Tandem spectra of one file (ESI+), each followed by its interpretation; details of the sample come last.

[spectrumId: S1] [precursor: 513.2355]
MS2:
{"mz": 435.3256, "i": 100} {"mz": 73.0291, "i": 61}(C3H5O2+) {"mz": 509.2938, "i": 29} {"mz": 177.1637, "i": 25}(C13H21+) {"mz": 95.0860, "i": 24}(C7H11+) {"mz": 85.0289, "i": 19}(C4H5O2+) {"mz": 363.0600, "i": 19} {"mz": 407.3315, "i": 17}
{"mz": 145.0495, "i": 16}(C6H9O4+) {"mz": 453.3365, "i": 15} {"mz": 279.0376, "i": 13} {"mz": 149.1322, "i": 13}(C11H17+) {"mz": 229.1949, "i": 13}(C17H25+) {"mz": 115.0392, "i": 12}(C5H7O3+) {"mz": 423.0821, "i": 11} {"mz": 203.1793, "i": 11}(C15H23+)
{"mz": 127.0388, "i": 10}(C6H7O3+) {"mz": 219.0171, "i": 10} {"mz": 215.1802, "i": 10}(C16H23+) {"mz": 408.1984, "i": 9} {"mz": 97.0288, "i": 9}(C5H5O2+) {"mz": 201.1642, "i": 9}(C15H21+) {"mz": 107.0858, "i": 9}(C8H11+) {"mz": 121.1015, "i": 8}(C9H13+)
{"mz": 417.2036, "i": 8}(C22H29N2O6+ loss of C4H4N2O) {"mz": 123.1171, "i": 8}(C9H15+) {"mz": 245.0329, "i": 8} {"mz": 253.1946, "i": 8}(C19H25+)
Ion C26H33N4O7+, likely [M+H]+ of C26H32N4O7; structure open. This scan alone may not settle the call. RT = 322 s

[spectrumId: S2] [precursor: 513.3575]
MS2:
{"mz": 435.3256, "i": 100}(C30H43O2+ loss of C2H6O3) {"mz": 73.0291, "i": 74}(C3H5O2+) {"mz": 509.2934, "i": 36} {"mz": 417.2040, "i": 29} {"mz": 363.0598, "i": 29} {"mz": 95.0861, "i": 24}(C7H11+) {"mz": 177.1637, "i": 24}(C13H21+) {"mz": 279.0383, "i": 22}
{"mz": 219.0168, "i": 19} {"mz": 85.0290, "i": 19}(C4H5O2+) {"mz": 145.0494, "i": 16}(C6H9O4+) {"mz": 127.0391, "i": 16}(C6H7O3+) {"mz": 407.3302, "i": 16}(C29H43O+ loss of C3H6O4) {"mz": 115.0390, "i": 14}(C5H7O3+) {"mz": 408.1997, "i": 14} {"mz": 97.0287, "i": 13}(C5H5O2+)
{"mz": 201.1641, "i": 13}(C15H21+) {"mz": 245.0329, "i": 12} {"mz": 321.0490, "i": 11} {"mz": 453.3367, "i": 11}(C30H45O3+ loss of C2H4O2) {"mz": 229.1958, "i": 11}(C17H25+) {"mz": 423.0808, "i": 9} {"mz": 203.1798, "i": 9}(C15H23+) {"mz": 351.2334, "i": 8}(C24H31O2+ loss of C8H18O3)
{"mz": 135.1170, "i": 8}(C10H15+) {"mz": 109.1015, "i": 8}(C8H13+) {"mz": 147.1171, "i": 8}(C11H15+) {"mz": 187.1475, "i": 8}(C14H19+)
Best ion formula, uncertain: C32H49O5+. RT = 324 s

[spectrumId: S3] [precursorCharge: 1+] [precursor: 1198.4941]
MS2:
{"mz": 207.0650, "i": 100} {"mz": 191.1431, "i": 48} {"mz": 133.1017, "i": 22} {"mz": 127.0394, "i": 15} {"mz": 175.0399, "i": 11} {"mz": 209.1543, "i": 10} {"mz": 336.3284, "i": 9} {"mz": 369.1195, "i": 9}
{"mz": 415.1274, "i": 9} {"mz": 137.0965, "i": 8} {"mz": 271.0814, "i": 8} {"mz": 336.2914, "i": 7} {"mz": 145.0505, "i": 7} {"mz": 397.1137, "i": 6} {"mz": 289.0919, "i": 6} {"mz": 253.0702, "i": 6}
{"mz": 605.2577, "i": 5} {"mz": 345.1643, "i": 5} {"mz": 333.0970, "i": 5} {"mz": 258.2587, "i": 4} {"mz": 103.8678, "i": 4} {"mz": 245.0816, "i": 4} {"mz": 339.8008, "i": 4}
Low-mass fragments fit 137.0965 C9H13O+, 133.1017 C10H13+, 127.0394 C6H7O3+. RT = 325 s

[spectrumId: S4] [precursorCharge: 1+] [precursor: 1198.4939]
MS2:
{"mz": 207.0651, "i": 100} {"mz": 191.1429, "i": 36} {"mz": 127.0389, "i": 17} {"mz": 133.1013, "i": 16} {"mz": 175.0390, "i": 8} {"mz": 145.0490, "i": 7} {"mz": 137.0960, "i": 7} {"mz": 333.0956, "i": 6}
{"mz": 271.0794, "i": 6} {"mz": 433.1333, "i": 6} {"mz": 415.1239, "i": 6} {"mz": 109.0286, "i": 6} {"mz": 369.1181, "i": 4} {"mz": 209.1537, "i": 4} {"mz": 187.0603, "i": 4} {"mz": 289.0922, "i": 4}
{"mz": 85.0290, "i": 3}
Low-mass fragments fit 133.1013 C10H13+, 109.0286 C6H5O2+. RT = 327 s

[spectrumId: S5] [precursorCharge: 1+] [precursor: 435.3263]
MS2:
{"mz": 435.3259, "i": 100}(precursor) {"mz": 95.0858, "i": 12}(C7H11+) {"mz": 336.3166, "i": 12} {"mz": 213.1638, "i": 10}(C16H21+) {"mz": 365.2475, "i": 8}(C25H33O2+ loss of C5H10) {"mz": 171.1170, "i": 8}(C13H15+) {"mz": 229.1953, "i": 8}(C17H25+) {"mz": 239.1790, "i": 6}(C18H23+ loss of C12H20O2)
{"mz": 187.1485, "i": 6}(C14H19+) {"mz": 82.8769, "i": 6} {"mz": 145.1014, "i": 6}(C11H13+) {"mz": 167.9647, "i": 6} {"mz": 336.2720, "i": 6} {"mz": 109.1012, "i": 6}(C8H13+) {"mz": 189.1638, "i": 6}(C14H21+) {"mz": 109.0581, "i": 5}
Best ion formula, uncertain: C30H43O2+. RT = 327 s

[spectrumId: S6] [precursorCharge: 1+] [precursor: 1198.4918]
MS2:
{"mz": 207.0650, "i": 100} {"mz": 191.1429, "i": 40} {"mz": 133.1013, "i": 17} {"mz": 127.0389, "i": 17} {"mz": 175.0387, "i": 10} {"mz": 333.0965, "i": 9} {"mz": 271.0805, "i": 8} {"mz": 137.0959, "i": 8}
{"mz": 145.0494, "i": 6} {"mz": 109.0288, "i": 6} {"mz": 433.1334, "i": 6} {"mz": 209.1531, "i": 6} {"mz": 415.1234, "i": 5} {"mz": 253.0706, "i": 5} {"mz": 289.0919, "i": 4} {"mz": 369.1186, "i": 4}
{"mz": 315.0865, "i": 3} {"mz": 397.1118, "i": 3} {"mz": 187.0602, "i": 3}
Low-mass fragments fit 133.1013 C10H13+, 109.0288 C6H5O2+. RT = 328 s

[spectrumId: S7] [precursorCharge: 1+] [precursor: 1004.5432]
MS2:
{"mz": 579.3675, "i": 100} {"mz": 435.3259, "i": 65}(C30H43O2+) {"mz": 597.3765, "i": 29}(C36H53O7+) {"mz": 417.3167, "i": 22}(C30H41O+) {"mz": 675.4081, "i": 21}(C38H59O10+) {"mz": 229.1951, "i": 16}(C17H25+) {"mz": 453.3361, "i": 15}(C30H45O3+) {"mz": 201.1633, "i": 12}(C15H21+)
{"mz": 389.3222, "i": 10}(C29H41+) {"mz": 145.1011, "i": 10}(C11H13+) {"mz": 807.4508, "i": 10}(C43H67O14+ loss of C6H15NO6) {"mz": 161.1330, "i": 9}(C12H17+) {"mz": 281.2266, "i": 8}(C21H29+) {"mz": 657.4006, "i": 8}(C38H57O9+) {"mz": 95.0861, "i": 8}(C7H11+) {"mz": 187.1481, "i": 7}(C14H19+)
{"mz": 221.1546, "i": 7}(C14H21O2+) {"mz": 639.3887, "i": 7} {"mz": 609.3750, "i": 7} {"mz": 215.1798, "i": 7}(C16H23+) {"mz": 149.1326, "i": 7}(C11H17+) {"mz": 121.1015, "i": 7}(C9H13+) {"mz": 173.1338, "i": 7} {"mz": 147.1162, "i": 6}(C11H15+)
{"mz": 855.5600, "i": 6} {"mz": 213.1624, "i": 5} {"mz": 406.8492, "i": 5} {"mz": 73.0288, "i": 5}(C3H5O2+)
Ion C49H82NO20+, likely [M+NH4]+ of C49H78O20; structure open. RT = 328 s

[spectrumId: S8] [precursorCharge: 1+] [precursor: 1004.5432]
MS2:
{"mz": 579.3672, "i": 100} {"mz": 435.3253, "i": 72}(C30H43O2+) {"mz": 597.3774, "i": 45}(C36H53O7+) {"mz": 417.3157, "i": 32}(C30H41O+) {"mz": 675.4090, "i": 21}(C38H59O10+) {"mz": 453.3359, "i": 17}(C30H45O3+) {"mz": 229.1948, "i": 16}(C17H25+) {"mz": 657.3965, "i": 15}
{"mz": 407.3316, "i": 12}(C29H43O+) {"mz": 807.4467, "i": 11} {"mz": 95.0860, "i": 11}(C7H11+) {"mz": 389.3193, "i": 10}(C29H41+) {"mz": 201.1646, "i": 10}(C15H21+) {"mz": 215.1789, "i": 9}(C16H23+) {"mz": 187.1488, "i": 8}(C14H19+) {"mz": 585.3794, "i": 7}(C35H53O7+)
{"mz": 615.3926, "i": 7} {"mz": 173.1323, "i": 7}(C13H17+) {"mz": 639.3855, "i": 7} {"mz": 147.1165, "i": 7}(C11H15+) {"mz": 121.1014, "i": 6}(C9H13+) {"mz": 213.1638, "i": 6}(C16H21+) {"mz": 135.1171, "i": 6}(C10H15+) {"mz": 561.3558, "i": 6}
{"mz": 149.1324, "i": 6}(C11H17+) {"mz": 161.1323, "i": 5}(C12H17+) {"mz": 109.1016, "i": 5}(C8H13+) {"mz": 227.1782, "i": 5}
Ion C49H82NO20+, likely [M+NH4]+ of C49H78O20; structure open. RT = 329 s

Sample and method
Organism or sample type: Canistrum seidelianum
Instrument: Orbitrap Fusion
Setting: botanical garden, adult live plants
Material: leaf
Project: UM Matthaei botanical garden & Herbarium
